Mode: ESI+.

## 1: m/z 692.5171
strong (>30%): 551.5030 [C35H67O4+ loss of C2H8NO4P]
medium (5-30%): 577.5227
Interpretation: Tentatively the lipid PE 32:0 (C37H74NO8P, [M+H]+). Elutes at 6.7 min.

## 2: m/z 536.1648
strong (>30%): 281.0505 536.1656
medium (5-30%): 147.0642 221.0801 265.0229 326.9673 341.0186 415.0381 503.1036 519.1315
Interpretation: Reads as siloxane background ion. Elutes at 6.9 min.

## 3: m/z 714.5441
strong (>30%): 339.2891 [C21H39O3+] 714.5432 [precursor]
medium (5-30%): 325.2717 [C20H37O3+] 376.2602 390.2766 573.5198 [C38H69O3+ loss of C2H8NO4P]
weak (<5%): 337.2728 462.2957 [C23H45NO6P+] 551.5017 [C35H67O4+ loss of C5H10NO3P] 696.5319 [C40H75NO6P+ loss of H2O]
Interpretation: Ion formula probably C40H77NO7P+. Elutes at 7.0 min.

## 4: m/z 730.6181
strong (>30%): 550.5547 [C36H72NO2+ loss of C6H12O6] 568.5660 [C36H74NO3+ loss of C6H10O5] 730.6198 [precursor]
medium (5-30%): 284.2942 [C18H38NO+]
weak (<5%): 266.2842 302.3043 532.5473 712.6017
Interpretation: Probably HexCer 36:0;O2, C42H83NO8, as [M+H]+. Elutes at 7.0 min.

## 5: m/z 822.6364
strong (>30%): 624.5692 [C42H74NO2+ loss of C6H14O7] 681.5709 804.6368 [C48H86NO8+ loss of H2O]
medium (5-30%): 184.0723 [C9H12O4+•] 633.5744 635.5804 636.5809 [C44H76O2+•] 642.5805 [C42H76NO3+ loss of C6H12O6] 653.5530 680.5679 [C37H78NO9+ loss of C11H10]
Interpretation: Probably HexCer 42:4;O3, C48H87NO9, as [M+H]+. Elutes at 7.0 min.

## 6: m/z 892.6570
strong (>30%): 632.6359 [C42H82NO2+] 650.6431 [C42H84NO3+] 707.5991 812.6959 [C48H94NO8+ loss of SO3] 892.6528 [precursor]
medium (5-30%): 774.6069 794.6794 [C48H92NO7+ loss of H2O4S] 832.5103 834.5684 [C44H84NO11S+ loss of C4H10] 834.6014
Interpretation: Tentatively the lipid SHexCer 42:1;O2 (C48H93NO11S, [M+H]+). Elutes at 7.0 min.

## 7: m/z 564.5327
strong (>30%): 262.2513 [C18H32N+] 546.5219 [C36H68NO2+ loss of H2O]
medium (5-30%): 250.2512 [C17H32N+] 280.2625 [C18H34NO+] 528.5079 564.5372 [precursor]
weak (<5%): 264.2634 516.5165 [C35H66NO+ loss of CH4O2] 528.5322
Interpretation: Tentatively the lipid Cer 36:2;O2 (C36H69NO3, [M+H]+). Elutes at 7.0 min.

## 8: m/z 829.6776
strong (>30%): 184.0723 [C5H15NO4P+] 771.6116
medium (5-30%): 463.3376 649.6361 650.6383 667.6373 770.4982 770.6056 [C44H85NO7P+ loss of C3H9N] 811.6731 [C47H92N2O6P+ loss of H2O]
weak (<5%): 811.7078
Interpretation: Ion C47H94N2O7P+, likely [M+H]+ of C47H93N2O7P; structure open. Elutes at 7.1 min.

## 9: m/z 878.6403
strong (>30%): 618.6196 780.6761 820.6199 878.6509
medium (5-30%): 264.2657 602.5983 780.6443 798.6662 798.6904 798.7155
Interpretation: Ion formula C47H92NO11S+; adduct and structure open. This scan alone may not settle the call. Elutes at 7.1 min.

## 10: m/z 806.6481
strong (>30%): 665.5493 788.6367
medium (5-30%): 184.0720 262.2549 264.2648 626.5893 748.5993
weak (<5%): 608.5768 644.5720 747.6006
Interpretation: Ion formula probably C48H88NO8+. This scan alone may not settle the call. Elutes at 7.2 min.

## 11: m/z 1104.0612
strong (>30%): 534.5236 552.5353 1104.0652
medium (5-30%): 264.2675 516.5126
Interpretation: Ion formula probably C70H139N2O6+. Some main peaks are unassigned, so the spectrum may be mixed. Elutes at 7.2 min.

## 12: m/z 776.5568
strong (>30%): 385.2742 [C25H37O3+] 776.5593 [precursor]
medium (5-30%): 392.2933 635.5379 [C43H71O3+ loss of C2H8NO4P]
weak (<5%): 294.3159 307.3011 [C21H39O+] 466.3307 508.2850 [C27H43NO6P+] 758.5531
Interpretation: Tentatively the lipid PE O-40:7 (C45H78NO7P, [M+H]+). Elutes at 7.2 min.

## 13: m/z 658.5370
strong (>30%): 337.2726 [C21H37O3+] 641.5131 [C41H69O5+ loss of NH3] 658.5406 [precursor]
medium (5-30%): 287.2363 [C20H31O+] 361.2735 [C23H37O3+] 623.5004 [C41H67O4+ loss of H2O + NH3] 623.5211
weak (<5%): 203.1792 [C15H23+] 528.4696 640.5096
Interpretation: Ion formula probably C41H72NO5+. Elutes at 7.2 min.

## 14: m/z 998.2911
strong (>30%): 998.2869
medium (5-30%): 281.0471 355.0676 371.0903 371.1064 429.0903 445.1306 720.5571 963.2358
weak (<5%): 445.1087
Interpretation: Reads as siloxane background ion. This scan alone may not settle the call. Elutes at 7.2 min.

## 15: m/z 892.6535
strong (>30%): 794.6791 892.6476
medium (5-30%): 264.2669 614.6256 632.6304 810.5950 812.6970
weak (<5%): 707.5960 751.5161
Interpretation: Ion formula C48H94NO11S+; adduct and structure open. Elutes at 7.3 min.

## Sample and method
Sample origin: Mus musculus
Strain: C57BL/6
Treatment: high-fat diet
Time: 16 weeks of age
Material: dorsal root ganglia
Title: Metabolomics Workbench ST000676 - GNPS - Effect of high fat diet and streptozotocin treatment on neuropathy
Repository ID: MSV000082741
